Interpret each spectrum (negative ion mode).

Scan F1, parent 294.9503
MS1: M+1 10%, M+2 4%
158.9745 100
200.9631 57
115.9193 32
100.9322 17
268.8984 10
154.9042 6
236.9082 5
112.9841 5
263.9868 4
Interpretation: Reads as inorganic or metal-containing ion. Estimated probability 0.80. Observed at 1921 s. Collision energy 21.5.

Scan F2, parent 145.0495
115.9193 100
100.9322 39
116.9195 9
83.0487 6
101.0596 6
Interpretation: Reads as inorganic or metal-containing ion. Estimated probability 0.80. The spectrum may be mixed. Observed at 1922 s. Collision energy 21.5.

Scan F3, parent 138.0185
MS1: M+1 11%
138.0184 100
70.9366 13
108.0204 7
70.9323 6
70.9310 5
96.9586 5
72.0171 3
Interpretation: Reads as inorganic or metal-containing ion. A better scan would help confirm this. Estimated probability 0.78. Observed at 1922 s. Collision energy 21.5.

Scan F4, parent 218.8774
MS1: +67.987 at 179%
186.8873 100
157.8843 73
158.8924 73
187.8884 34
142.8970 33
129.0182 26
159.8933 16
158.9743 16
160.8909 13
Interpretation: Reads as inorganic or metal-containing ion. Estimated probability 0.80. Observed at 1922 s. Collision energy 21.5.

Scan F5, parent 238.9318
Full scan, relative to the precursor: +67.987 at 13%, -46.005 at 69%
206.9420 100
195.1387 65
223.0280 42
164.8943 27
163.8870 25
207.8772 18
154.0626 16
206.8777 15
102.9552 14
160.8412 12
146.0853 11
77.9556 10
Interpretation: Reads as inorganic or metal-containing ion. Estimated probability 0.80. Observed at 1922 s. Collision energy 21.5.

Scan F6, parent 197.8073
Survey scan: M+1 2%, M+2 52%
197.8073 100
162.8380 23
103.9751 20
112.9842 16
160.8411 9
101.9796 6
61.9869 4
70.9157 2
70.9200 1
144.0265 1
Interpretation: Reads as inorganic or metal-containing ion. Estimated probability 0.80. Observed at 1923 s. Collision energy 21.5.

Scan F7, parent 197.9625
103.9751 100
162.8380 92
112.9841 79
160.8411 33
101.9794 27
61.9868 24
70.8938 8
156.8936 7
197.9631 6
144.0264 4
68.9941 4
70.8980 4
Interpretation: Reads as inorganic or metal-containing ion. Estimated probability 0.80. The spectrum may be mixed. Observed at 1923 s. Collision energy 21.5.

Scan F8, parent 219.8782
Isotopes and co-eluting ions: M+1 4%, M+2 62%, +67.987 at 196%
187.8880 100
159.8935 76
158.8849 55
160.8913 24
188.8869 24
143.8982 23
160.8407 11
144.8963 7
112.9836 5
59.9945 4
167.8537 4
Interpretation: Reads as inorganic or metal-containing ion. Estimated probability 0.80. Observed at 1923 s. Collision energy 21.5.

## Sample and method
Species: Solanum lycopersicum
Acquired on: Thermo Q Exactive Plus Orbitrap
Run details: method: C30 reversed phase, negative mode; strain: Moneymaker; extract: isopropanol/chloroform/methanol lipid extraction; material: roots; treatment: hypoxia (48 h waterlogging)
Title: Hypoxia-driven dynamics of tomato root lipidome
